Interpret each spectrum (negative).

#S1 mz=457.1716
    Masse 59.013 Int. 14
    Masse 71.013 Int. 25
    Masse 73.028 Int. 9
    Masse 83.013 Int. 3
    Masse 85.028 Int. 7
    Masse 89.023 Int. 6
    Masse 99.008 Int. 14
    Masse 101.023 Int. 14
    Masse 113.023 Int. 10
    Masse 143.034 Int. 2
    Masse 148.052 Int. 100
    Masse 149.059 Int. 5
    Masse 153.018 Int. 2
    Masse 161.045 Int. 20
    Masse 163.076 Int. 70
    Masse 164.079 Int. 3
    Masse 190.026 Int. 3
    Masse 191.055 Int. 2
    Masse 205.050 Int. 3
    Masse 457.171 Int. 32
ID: Ion formula probably C21H29O11-. This spectrum alone may not be enough to confirm it. Energy setting: 27.5.

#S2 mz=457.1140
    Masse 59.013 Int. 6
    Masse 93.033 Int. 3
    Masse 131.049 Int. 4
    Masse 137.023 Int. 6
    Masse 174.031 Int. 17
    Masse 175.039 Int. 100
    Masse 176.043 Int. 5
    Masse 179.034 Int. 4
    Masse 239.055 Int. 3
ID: No formula scored well. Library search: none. Energy setting: 27.5.

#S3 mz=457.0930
    Masse 59.012 Int. 14
    Masse 161.024 Int. 39 C9H5O3-
    Masse 189.018 Int. 12
    Masse 211.039 Int. 12
    Masse 239.034 Int. 27
    Masse 326.059 Int. 19
    Masse 327.066 Int. 28 C21H11O4-
    Masse 343.061 Int. 12 C21H11O5-
    Masse 353.046 Int. 16
    Masse 354.054 Int. 25
    Masse 355.060 Int. 49
    Masse 356.067 Int. 16
    Masse 357.040 Int. 63
    Masse 358.047 Int. 14
    Masse 360.027 Int. 20
    Masse 365.044 Int. 13
    Masse 370.047 Int. 45
    Masse 371.056 Int. 85
    Masse 372.063 Int. 29
    Masse 381.040 Int. 20
    Masse 382.048 Int. 27
    Masse 383.056 Int. 54
    Masse 384.064 Int. 33 C23H12O6-•
    Masse 386.042 Int. 13
    Masse 395.093 Int. 24 C25H15O5-
    Masse 398.080 Int. 69 C24H14O6-•
    Masse 399.045 Int. 16
    Masse 400.059 Int. 85 C23H12O7-•
    Masse 401.062 Int. 16
    Masse 411.088 Int. 32 C25H15O6-
    Masse 413.062 Int. 12
    Masse 413.110 Int. 25
    Masse 414.071 Int. 18
    Masse 428.094 Int. 21
    Masse 439.083 Int. 48 C26H15O7-
    Masse 457.093 Int. 100 precursor
ID: Ion formula probably C26H17O8-. Confidence 0.79. Energy setting: 27.5.

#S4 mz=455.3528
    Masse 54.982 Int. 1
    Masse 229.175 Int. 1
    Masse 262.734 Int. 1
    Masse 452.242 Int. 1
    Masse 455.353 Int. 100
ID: Ion formula probably C30H47O3-. Energy setting: 27.5.

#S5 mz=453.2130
    Masse 59.012 Int. 22
    Masse 150.031 Int. 2
    Masse 165.055 Int. 3
    Masse 216.115 Int. 2
    Masse 231.138 Int. 100 C15H19O2-
    Masse 232.142 Int. 8
ID: Ion formula probably C23H33O9-. Confidence 0.85. Energy setting: 27.5.

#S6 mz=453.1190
    Masse 59.012 Int. 3
    Masse 83.012 Int. 5
    Masse 93.033 Int. 5
    Masse 95.049 Int. 3
    Masse 97.028 Int. 6
    Masse 108.020 Int. 3
    Masse 109.028 Int. 22
    Masse 119.049 Int. 19
    Masse 121.029 Int. 3
    Masse 123.044 Int. 17
    Masse 125.023 Int. 13
    Masse 135.044 Int. 3
    Masse 137.023 Int. 10
    Masse 139.039 Int. 5
    Masse 145.028 Int. 4
    Masse 149.023 Int. 5
    Masse 151.039 Int. 10
    Masse 159.044 Int. 4
    Masse 161.060 Int. 9
    Masse 163.039 Int. 5 C9H7O3-
    Masse 165.019 Int. 5 C8H5O4-
    Masse 175.039 Int. 3
    Masse 179.034 Int. 5
    Masse 187.039 Int. 5 C11H7O3-
    Masse 188.048 Int. 3
    Masse 203.071 Int. 21 C12H11O3-
    Masse 205.050 Int. 14
    Masse 221.080 Int. 3
    Masse 245.082 Int. 13 C14H13O4-
    Masse 247.061 Int. 4 C13H11O5-
    Masse 289.072 Int. 100 C15H13O6-
    Masse 290.075 Int. 8
    Masse 315.087 Int. 26 C17H15O6-
    Masse 341.066 Int. 7 C18H13O7-
    Masse 435.108 Int. 4
    Masse 453.118 Int. 22 precursor
ID: Ion formula probably C24H21O9-. This spectrum alone may not be enough to confirm it. Confidence 0.55. Energy setting: 27.5.

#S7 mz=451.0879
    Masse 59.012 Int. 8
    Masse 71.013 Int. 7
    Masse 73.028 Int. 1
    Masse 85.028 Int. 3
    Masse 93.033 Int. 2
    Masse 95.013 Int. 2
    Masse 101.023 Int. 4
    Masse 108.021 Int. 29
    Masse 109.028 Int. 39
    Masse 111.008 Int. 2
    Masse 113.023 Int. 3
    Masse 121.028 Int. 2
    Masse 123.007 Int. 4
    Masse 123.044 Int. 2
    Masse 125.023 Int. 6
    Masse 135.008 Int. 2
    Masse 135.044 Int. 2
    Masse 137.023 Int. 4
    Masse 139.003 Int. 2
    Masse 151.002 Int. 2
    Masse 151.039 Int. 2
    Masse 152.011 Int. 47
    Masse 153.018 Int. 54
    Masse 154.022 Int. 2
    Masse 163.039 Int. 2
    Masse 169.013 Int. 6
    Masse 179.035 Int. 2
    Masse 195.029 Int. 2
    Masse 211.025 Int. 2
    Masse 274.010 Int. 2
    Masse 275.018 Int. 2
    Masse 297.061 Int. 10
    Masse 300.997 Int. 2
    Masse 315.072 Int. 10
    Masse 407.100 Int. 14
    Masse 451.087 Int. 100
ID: Mass differences fit CO2 to 407.100. By mass alone: 108.021 C4H2N3O-. No formula scored well. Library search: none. Energy setting: 27.5.

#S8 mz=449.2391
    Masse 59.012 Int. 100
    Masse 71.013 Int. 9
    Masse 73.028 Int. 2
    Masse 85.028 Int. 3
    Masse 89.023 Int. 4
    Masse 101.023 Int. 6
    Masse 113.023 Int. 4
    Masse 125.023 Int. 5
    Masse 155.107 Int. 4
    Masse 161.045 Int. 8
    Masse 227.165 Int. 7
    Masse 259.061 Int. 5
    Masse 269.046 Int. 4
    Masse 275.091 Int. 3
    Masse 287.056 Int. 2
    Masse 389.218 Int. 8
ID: Ion formula probably C21H37O10-. This spectrum alone may not be enough to confirm it. Energy setting: 27.5.

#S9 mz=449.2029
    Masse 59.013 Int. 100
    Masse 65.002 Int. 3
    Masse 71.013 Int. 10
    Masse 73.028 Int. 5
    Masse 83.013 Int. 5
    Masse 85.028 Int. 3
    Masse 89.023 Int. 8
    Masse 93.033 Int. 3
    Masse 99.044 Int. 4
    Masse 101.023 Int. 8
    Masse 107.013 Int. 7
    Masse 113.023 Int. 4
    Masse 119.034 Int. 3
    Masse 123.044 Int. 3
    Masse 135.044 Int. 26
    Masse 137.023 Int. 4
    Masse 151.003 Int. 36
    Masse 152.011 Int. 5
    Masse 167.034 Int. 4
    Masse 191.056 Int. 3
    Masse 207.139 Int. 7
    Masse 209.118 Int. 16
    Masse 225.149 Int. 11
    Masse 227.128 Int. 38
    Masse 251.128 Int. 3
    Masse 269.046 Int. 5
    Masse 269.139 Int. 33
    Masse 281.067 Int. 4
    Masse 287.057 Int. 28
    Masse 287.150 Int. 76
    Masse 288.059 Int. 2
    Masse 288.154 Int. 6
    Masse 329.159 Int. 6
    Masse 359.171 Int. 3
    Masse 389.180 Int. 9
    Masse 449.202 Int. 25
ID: Mass differences fit C6H10O5 to 287.150, C6H12O6 to 269.139. No formula scored well. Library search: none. Energy setting: 27.5.

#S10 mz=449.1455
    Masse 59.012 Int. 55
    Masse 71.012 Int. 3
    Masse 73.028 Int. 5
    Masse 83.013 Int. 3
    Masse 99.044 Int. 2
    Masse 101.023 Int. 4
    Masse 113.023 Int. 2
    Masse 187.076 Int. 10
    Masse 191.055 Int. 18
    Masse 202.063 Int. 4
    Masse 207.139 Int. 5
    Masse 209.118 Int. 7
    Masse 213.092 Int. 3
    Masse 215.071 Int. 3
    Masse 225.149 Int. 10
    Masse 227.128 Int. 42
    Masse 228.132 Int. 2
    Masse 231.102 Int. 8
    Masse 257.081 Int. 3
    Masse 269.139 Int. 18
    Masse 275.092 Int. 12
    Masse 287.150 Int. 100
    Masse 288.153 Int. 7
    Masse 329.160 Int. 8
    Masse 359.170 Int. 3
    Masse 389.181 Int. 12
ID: Ion formula probably C22H25O10-. This spectrum alone may not be enough to confirm it. Energy setting: 27.5.

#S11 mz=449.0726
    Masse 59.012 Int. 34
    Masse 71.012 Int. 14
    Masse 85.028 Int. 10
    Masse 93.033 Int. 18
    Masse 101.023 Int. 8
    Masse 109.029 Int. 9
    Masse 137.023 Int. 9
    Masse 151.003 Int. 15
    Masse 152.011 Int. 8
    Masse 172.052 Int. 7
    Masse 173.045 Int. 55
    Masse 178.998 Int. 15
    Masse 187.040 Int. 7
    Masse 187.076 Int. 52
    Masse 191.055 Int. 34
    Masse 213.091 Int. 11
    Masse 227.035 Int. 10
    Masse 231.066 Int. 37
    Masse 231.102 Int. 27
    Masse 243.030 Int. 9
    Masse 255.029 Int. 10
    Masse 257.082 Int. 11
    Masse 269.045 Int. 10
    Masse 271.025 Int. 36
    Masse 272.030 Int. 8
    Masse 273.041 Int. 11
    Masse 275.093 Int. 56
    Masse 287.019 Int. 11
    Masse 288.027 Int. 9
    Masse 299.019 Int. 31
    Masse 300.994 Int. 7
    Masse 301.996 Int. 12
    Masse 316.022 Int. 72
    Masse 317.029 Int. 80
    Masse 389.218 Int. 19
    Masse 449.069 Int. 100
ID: Mass differences fit C6H10O5 to 287.019, C6H8O6 to 273.041. No formula scored well. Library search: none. Energy setting: 27.5.

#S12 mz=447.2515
    Masse 59.012 Int. 20
    Masse 71.013 Int. 4
    Masse 78.958 Int. 6
    Masse 89.023 Int. 4
    Masse 101.023 Int. 4
    Masse 110.984 Int. 5
    Masse 155.034 Int. 3
    Masse 167.010 Int. 2
    Masse 185.021 Int. 4 C4H10O6P-
    Masse 279.233 Int. 100 C18H31O2-
    Masse 280.236 Int. 10
    Masse 447.253 Int. 6 precursor
ID: [M-H]- of C22H41O7P; a weak lead is CCCCCC=CCC=CCCCCCCCC(=O)OCC(O)COP(=O)(O)OC or something close to it. Confidence 0.52. Energy setting: 27.5.
Structure candidates for C22H41O7P [M-H]-, most likely first: CCCCCC=CCC=CCCCCCCCC(=O)OCC(O)COP(=O)(O)OC: 0.41; CCCCCC=CCC=CCCCCCCCC(=O)OC(CO)COP(=O)(O)OC (in silico): 0.05; not listed: 0.54

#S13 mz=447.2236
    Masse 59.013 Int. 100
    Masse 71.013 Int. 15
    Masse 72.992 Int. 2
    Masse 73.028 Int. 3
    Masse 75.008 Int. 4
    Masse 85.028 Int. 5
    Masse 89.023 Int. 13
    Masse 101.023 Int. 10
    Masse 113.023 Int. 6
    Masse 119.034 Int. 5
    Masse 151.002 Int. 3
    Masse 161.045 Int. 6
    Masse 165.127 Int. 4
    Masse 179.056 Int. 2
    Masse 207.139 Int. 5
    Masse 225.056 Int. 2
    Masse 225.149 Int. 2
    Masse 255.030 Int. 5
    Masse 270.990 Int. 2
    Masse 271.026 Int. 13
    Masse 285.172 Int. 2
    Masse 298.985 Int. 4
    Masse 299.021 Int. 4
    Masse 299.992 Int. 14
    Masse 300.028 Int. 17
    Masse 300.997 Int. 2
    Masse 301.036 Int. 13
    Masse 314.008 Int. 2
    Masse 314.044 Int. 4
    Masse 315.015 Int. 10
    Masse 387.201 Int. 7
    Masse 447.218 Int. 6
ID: Ion formula probably C21H35O10-. This spectrum alone may not be enough to confirm it. Energy setting: 27.5.

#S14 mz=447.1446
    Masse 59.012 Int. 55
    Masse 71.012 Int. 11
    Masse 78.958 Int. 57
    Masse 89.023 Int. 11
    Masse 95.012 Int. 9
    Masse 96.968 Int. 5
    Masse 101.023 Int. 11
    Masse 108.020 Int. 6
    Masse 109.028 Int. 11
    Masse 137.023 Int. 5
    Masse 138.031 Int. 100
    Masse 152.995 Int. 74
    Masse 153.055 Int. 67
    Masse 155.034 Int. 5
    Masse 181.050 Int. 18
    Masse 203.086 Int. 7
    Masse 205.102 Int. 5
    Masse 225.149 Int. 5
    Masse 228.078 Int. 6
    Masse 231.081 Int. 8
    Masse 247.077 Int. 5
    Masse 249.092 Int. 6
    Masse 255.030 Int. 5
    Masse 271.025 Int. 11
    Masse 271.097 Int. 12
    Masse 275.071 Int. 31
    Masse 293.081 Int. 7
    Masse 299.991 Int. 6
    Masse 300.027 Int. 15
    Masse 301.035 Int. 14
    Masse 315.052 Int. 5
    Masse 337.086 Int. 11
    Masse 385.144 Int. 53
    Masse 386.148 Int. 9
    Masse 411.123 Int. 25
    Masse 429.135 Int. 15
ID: Mass differences fit H2O to 429.135, 2 H2O to 411.123. By mass alone: 138.031 C5H4N3O2-, 108.020 C4H2N3O-. No formula scored well. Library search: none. Energy setting: 27.5.

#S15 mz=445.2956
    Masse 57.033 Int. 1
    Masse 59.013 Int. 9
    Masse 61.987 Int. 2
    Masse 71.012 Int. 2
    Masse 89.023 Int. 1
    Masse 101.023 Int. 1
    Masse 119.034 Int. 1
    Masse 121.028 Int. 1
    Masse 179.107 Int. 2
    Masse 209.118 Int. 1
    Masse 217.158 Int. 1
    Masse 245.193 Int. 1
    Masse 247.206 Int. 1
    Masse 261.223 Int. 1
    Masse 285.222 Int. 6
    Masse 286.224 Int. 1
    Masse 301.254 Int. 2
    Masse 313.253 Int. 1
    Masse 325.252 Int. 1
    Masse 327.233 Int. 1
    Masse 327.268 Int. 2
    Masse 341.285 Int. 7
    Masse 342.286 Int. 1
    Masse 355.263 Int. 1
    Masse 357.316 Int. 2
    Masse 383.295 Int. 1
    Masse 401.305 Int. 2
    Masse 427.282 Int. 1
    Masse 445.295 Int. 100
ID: The ion is C27H41O5-. Energy setting: 27.5.

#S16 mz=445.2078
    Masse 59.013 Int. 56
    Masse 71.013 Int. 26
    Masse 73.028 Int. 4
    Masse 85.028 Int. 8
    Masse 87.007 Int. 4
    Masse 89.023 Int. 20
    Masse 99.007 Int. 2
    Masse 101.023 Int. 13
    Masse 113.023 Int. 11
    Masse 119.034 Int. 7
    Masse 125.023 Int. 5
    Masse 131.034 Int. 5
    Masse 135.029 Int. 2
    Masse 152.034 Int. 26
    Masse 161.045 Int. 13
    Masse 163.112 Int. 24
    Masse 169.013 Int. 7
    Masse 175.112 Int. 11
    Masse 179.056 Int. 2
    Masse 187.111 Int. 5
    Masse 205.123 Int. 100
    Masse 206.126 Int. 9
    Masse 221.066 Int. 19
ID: Ion formula probably C21H33O10-. This spectrum alone may not be enough to confirm it. Energy setting: 27.5.

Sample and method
Species named by the depositors: Carya illinoinensis
Acquired on: Q Exactive
Data set: Reference metabolome of Carya illinoinensis, several tissues, redundant spectra removed
